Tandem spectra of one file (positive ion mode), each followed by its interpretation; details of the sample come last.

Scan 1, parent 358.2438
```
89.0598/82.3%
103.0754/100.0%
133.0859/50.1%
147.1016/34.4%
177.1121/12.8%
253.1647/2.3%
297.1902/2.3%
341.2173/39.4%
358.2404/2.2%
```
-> Likely COCCOCCOCCOCCOCCOCCOCCO (C15H32O8, [M+NH4]+). Retention 2.6 min.
Peak assignments: 358.2404: C15H36NO8+ (precursor); 341.2173: C15H33O8+ (NH3 lost); 177.1121: C8H17O4+ (C7H19NO4 lost); 147.1016: C7H15O3+; 133.0859: C6H13O3+; 103.0754: C5H11O2+; 89.0598: C4H9O2+
Chance of each structure for C15H32O8 [M+NH4]+: COCCOCCOCCOCCOCCOCCOCCO: 0.76; other: 0.24

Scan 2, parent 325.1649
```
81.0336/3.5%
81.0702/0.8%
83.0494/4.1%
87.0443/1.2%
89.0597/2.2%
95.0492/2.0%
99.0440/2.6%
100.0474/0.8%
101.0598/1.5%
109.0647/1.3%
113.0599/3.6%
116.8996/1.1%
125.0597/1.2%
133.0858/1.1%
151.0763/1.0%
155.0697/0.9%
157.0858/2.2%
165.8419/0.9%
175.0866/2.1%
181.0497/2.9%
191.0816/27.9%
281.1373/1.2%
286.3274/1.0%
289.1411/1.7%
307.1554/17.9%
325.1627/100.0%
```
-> Likely metal adduct ion. Retention 2.4 min.

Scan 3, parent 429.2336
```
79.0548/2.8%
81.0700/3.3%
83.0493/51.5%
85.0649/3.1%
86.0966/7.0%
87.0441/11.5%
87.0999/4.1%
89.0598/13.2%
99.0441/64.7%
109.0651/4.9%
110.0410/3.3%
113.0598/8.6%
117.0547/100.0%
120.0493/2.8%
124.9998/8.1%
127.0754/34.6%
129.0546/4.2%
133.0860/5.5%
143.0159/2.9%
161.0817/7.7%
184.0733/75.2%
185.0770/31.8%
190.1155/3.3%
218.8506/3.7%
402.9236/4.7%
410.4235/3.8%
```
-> Low-mass fragments fit 133.0860 C6H13O3+, 127.0754 C7H11O2+, 117.0547 C5H9O3+, 113.0598 C6H9O2+, 99.0441 C5H7O2+, 89.0598 C4H9O2+, 87.0441 C4H7O2+, 86.0966 C5H12N+, 83.0493 C5H7O+. No confident formula. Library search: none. Retention 2.5 min.

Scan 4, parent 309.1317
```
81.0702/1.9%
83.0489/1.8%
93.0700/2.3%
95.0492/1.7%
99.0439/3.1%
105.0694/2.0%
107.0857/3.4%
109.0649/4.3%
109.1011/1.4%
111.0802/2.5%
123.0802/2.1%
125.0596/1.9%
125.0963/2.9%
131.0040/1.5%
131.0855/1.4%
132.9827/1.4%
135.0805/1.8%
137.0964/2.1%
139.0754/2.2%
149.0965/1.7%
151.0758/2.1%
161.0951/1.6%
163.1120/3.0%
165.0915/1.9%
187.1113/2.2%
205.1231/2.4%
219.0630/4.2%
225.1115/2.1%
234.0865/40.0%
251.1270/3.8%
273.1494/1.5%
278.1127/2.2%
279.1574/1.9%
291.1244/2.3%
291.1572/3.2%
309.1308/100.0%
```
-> [M+Na]+ of C14H22O6; best candidate, uncertain: COc1cc(CCCO)cc(OC)c1OC(CO)CO. Retention 2.7 min.
Peak assignments: 309.1308: C14H22NaO6+ (precursor); 251.1270: C14H19O4+ (H3NaO2 lost); 234.0865: C11H15NaO4+•; 225.1115: C12H17O4+ (C2H5NaO2 lost); 219.0630: C10H12NaO4+ (C4H10O2 lost); 205.1231: C13H17O2+ (CH5NaO4 lost); 187.1113: C13H15O+ (CH7NaO5 lost); 165.0915: C10H13O2+ (C4H9NaO4 lost); 163.1120: C11H15O+ (C3H7NaO5 lost); 151.0758: C9H11O2+ (C5H11NaO4 lost); 149.0965: C10H13O+ (C4H9NaO5 lost); 139.0754: C8H11O2+ (C6H11NaO4 lost); 137.0964: C9H13O+ (C5H9NaO5 lost); 135.0805: C9H11O+ (C5H11NaO5 lost); 125.0963: C8H13O+ (C6H9NaO5 lost); 125.0596: C7H9O2+ (C7H13NaO4 lost); 123.0802: C8H11O+ (C6H11NaO5 lost); 111.0802: C7H11O+ (C7H11NaO5 lost); 109.0649: C7H9O+; 107.0857: C8H11+; 105.0694: C8H9+; 99.0439: C5H7O2+; 95.0492: C6H7O+; 93.0700: C7H9+; 83.0489: C5H7O+; 81.0702: C6H9+
Chance of each structure for C14H22O6 [M+Na]+: COc1cc(CCCO)cc(OC)c1OC(CO)CO: 0.50; other: 0.50

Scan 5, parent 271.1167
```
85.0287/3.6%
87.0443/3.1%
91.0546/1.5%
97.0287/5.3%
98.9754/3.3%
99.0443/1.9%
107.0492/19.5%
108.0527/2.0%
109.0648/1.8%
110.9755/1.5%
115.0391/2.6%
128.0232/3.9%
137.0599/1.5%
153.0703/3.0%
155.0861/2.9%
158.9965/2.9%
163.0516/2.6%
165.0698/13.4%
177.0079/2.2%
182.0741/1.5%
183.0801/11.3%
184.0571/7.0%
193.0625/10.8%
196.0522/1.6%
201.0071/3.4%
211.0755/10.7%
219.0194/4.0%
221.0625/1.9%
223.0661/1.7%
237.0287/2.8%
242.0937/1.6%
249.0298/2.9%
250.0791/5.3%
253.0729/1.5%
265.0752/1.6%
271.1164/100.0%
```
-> Low-mass fragments fit 155.0861 C12H11+, 153.0703 C12H9+, 115.0391 C5H7O3+, 109.0648 C7H9O+, 107.0492 C7H7O+, 99.0443 C5H7O2+, 97.0287 C5H5O2+, 91.0546 C7H7+, 87.0443 C4H7O2+, 85.0287 C4H5O2+. No confident formula. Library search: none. Retention 2.5 min.

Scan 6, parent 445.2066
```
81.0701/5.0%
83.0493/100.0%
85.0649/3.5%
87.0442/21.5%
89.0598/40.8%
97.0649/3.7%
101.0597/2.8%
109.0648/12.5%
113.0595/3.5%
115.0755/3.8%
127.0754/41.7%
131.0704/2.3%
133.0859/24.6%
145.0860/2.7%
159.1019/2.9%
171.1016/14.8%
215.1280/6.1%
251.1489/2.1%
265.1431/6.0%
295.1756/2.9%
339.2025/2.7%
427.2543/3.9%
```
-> Likely formula C21H32O10 ([M+H]+, ion C21H33O10+). Retention 2.5 min.
Peak assignments: 265.1431: C15H21O4+ (C6H12O6 lost); 215.1280: C11H19O4+; 171.1016: C9H15O3+; 133.0859: C6H13O3+; 127.0754: C7H11O2+; 109.0648: C7H9O+; 89.0598: C4H9O2+; 87.0442: C4H7O2+; 83.0493: C5H7O+; 81.0701: C6H9+

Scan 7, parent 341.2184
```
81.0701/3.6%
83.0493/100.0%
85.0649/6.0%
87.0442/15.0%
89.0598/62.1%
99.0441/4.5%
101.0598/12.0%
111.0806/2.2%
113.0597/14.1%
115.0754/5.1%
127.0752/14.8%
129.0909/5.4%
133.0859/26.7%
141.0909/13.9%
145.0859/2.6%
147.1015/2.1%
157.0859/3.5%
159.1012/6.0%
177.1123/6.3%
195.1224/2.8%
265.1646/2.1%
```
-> [M+H]+ of C15H32O8; best candidate, uncertain: COCCOCCOCCOCCOCCOCCOCCO. This scan alone may not settle the call. Retention 2.5 min.
Peak assignments: 177.1123: C8H17O4+ (C7H16O4 lost); 159.1012: C8H15O3+ (C7H18O5 lost); 141.0909: C8H13O2+; 133.0859: C6H13O3+; 129.0909: C7H13O2+; 127.0752: C7H11O2+; 115.0754: C6H11O2+; 113.0597: C6H9O2+; 101.0598: C5H9O2+; 99.0441: C5H7O2+; 89.0598: C4H9O2+; 87.0442: C4H7O2+; 85.0649: C5H9O+; 83.0493: C5H7O+
Chance of each structure for C15H32O8 [M+H]+: COCCOCCOCCOCCOCCOCCOCCO: 0.57; other: 0.43

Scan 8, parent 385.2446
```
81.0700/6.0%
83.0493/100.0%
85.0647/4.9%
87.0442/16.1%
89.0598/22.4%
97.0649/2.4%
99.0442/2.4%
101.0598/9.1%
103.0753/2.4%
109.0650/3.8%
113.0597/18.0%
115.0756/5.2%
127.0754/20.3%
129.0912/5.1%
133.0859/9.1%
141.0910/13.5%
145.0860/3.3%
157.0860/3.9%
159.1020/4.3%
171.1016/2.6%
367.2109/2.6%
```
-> Likely formula C17H36O9 ([M+H]+, ion C17H37O9+). Retention 2.6 min.
Peak assignments: 159.1020: C8H15O3+; 141.0910: C8H13O2+; 133.0859: C6H13O3+; 129.0912: C7H13O2+; 127.0754: C7H11O2+; 115.0756: C6H11O2+; 113.0597: C6H9O2+; 101.0598: C5H9O2+; 89.0598: C4H9O2+; 87.0442: C4H7O2+; 85.0647: C5H9O+; 83.0493: C5H7O+; 81.0700: C6H9+

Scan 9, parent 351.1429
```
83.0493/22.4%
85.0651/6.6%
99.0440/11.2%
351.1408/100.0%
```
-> Best ion formula, uncertain: C16H24NaO7+. This scan alone may not settle the call. Retention 2.5 min.
Peak assignments: 351.1408: C16H24NaO7+ (precursor); 99.0440: C5H7O2+; 85.0651: C5H9O+; 83.0493: C5H7O+

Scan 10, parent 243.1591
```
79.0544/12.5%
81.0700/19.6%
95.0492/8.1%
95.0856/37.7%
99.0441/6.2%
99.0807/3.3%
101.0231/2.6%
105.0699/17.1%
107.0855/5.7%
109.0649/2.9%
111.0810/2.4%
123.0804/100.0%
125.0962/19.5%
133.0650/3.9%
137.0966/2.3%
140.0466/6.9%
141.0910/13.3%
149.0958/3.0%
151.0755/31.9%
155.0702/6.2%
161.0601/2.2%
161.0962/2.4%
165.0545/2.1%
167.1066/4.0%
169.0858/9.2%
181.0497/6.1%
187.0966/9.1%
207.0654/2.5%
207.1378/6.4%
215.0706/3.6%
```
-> Likely formula C13H22O4 ([M+H]+, ion C13H23O4+). Retention 2.4 min.
Peak assignments: 207.1378: C13H19O2+ (2 H2O lost); 187.0966: C9H15O4+ (C4H8 lost); 169.0858: C9H13O3+ (C4H10O lost); 155.0702: C8H11O3+ (C5H12O lost); 141.0910: C8H13O2+ (C5H10O2 lost); 125.0962: C8H13O+ (C5H10O3 lost); 123.0804: C8H11O+ (C5H12O3 lost); 107.0855: C8H11+ (C5H12O4 lost); 105.0699: C8H9+ (C5H14O4 lost); 99.0441: C5H7O2+ (C8H16O2 lost); 95.0856: C7H11+ (C6H12O4 lost); 95.0492: C6H7O+ (C7H16O3 lost); 81.0700: C6H9+ (C7H14O4 lost); 79.0544: C6H7+ (C7H16O4 lost)

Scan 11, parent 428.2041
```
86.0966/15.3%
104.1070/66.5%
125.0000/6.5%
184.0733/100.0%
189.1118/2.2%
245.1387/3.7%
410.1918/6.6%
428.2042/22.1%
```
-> Likely the lipid LPC 9:1;O2 (C17H34NO9P, [M+H]+). Retention 2.6 min.
Peak assignments: 428.2042: C17H35NO9P+ (precursor); 184.0733: C5H15NO4P+; 125.0000: C2H6O4P+; 104.1070: C5H14NO+; 86.0966: C5H12N+

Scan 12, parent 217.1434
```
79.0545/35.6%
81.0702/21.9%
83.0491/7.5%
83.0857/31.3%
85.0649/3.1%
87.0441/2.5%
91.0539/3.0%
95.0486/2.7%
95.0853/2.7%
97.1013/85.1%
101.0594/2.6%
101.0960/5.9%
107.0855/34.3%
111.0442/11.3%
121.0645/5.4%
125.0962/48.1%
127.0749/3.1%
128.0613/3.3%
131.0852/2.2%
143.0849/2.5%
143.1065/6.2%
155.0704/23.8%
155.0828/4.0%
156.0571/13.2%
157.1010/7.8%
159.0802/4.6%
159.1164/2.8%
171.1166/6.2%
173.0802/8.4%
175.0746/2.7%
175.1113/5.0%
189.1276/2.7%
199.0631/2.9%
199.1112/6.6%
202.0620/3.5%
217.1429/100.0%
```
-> A weak lead: MG 8:0;O, C11H22O5, [M+H-H2O]+. Retention 2.7 min.
Peak assignments: 217.1429: C11H21O4+ (precursor); 173.0802: C8H13O4+ (C3H8 lost); 155.0704: C8H11O3+ (C3H10O lost); 143.1065: C8H15O2+ (C3H6O2 lost); 125.0962: C8H13O+ (C3H8O3 lost); 121.0645: C8H9O+ (C3H12O3 lost); 111.0442: C6H7O2+ (C5H14O2 lost); 107.0855: C8H11+ (C3H10O4 lost); 101.0960: C6H13O+ (C5H8O3 lost); 97.1013: C7H13+ (C4H8O4 lost); 83.0857: C6H11+ (C5H10O4 lost); 83.0491: C5H7O+ (C6H14O3 lost); 81.0702: C6H9+ (C5H12O4 lost); 79.0545: C6H7+ (C5H14O4 lost)

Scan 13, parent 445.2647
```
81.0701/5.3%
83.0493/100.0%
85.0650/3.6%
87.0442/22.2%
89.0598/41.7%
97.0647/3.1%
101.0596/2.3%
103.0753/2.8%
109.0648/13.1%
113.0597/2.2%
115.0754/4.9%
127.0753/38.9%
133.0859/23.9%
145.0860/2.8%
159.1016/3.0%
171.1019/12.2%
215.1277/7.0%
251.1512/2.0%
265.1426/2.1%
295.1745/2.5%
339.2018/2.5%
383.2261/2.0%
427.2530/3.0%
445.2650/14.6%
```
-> Likely formula C19H40O11 ([M+H]+, ion C19H41O11+). Retention 2.5 min.
Peak assignments: 445.2650: C19H41O11+ (precursor); 215.1277: C11H19O4+; 171.1019: C9H15O3+; 133.0859: C6H13O3+; 127.0753: C7H11O2+; 115.0754: C6H11O2+; 109.0648: C7H9O+; 89.0598: C4H9O2+; 87.0442: C4H7O2+; 83.0493: C5H7O+; 81.0701: C6H9+

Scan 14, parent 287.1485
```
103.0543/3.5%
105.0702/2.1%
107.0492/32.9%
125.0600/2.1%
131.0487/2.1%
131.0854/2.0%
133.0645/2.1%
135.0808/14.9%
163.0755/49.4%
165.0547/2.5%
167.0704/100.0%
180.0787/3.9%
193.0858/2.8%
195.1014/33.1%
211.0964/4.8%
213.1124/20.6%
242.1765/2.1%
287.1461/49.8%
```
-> [M+H]+ of C14H22O6; best candidate, uncertain: COc1cc(CCCO)cc(OC)c1OC(CO)CO. Retention 2.6 min.
Peak assignments: 287.1461: C14H23O6+ (precursor); 213.1124: C11H17O4+ (C3H6O2 lost); 211.0964: C11H15O4+ (C3H8O2 lost); 195.1014: C11H15O3+ (C3H8O3 lost); 167.0704: C9H11O3+ (C5H12O3 lost); 135.0808: C9H11O+ (C5H12O5 lost); 107.0492: C7H7O+ (C7H16O5 lost)
Chance of each structure for C14H22O6 [M+H]+: COc1cc(CCCO)cc(OC)c1OC(CO)CO: 0.68; other: 0.32

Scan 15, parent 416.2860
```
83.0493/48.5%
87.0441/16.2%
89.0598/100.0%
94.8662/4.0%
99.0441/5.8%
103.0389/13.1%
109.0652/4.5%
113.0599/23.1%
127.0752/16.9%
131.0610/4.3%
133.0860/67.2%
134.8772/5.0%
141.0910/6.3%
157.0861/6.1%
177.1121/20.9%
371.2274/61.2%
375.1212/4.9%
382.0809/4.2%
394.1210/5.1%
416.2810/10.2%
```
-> Likely formula C18H38O9 ([M+NH4]+, ion C18H42NO9+). This scan alone may not settle the call. Retention 2.4 min.
Peak assignments: 416.2810: C18H42NO9+ (precursor); 371.2274: C16H35O9+ (C2H7N lost); 177.1121: C8H17O4+; 157.0861: C8H13O3+; 141.0910: C8H13O2+; 133.0860: C6H13O3+; 127.0752: C7H11O2+; 113.0599: C6H9O2+; 109.0652: C7H9O+; 103.0389: C4H7O3+; 99.0441: C5H7O2+; 89.0598: C4H9O2+; 87.0441: C4H7O2+; 83.0493: C5H7O+

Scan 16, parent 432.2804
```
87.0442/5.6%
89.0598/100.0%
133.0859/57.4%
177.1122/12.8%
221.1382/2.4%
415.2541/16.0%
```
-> Likely Nonaethylene glycol, OCCOCCOCCOCCOCCOCCOCCOCCOCCO (C18H38O10, [M+NH4]+). Retention 2.6 min.
Peak assignments: 415.2541: C18H39O10+ (NH3 lost); 177.1122: C8H17O4+; 133.0859: C6H13O3+; 89.0598: C4H9O2+; 87.0442: C4H7O2+
Chance of each structure for C18H38O10 [M+NH4]+: Nonaethylene glycol, OCCOCCOCCOCCOCCOCCOCCOCCOCCO: 0.88; other: 0.12

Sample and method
Study organism: Homo sapiens
Instrument: Q Exactive
Study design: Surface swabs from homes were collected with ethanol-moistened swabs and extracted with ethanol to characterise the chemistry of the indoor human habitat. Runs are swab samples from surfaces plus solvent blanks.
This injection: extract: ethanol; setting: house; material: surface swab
Title: Homechem LCMS data
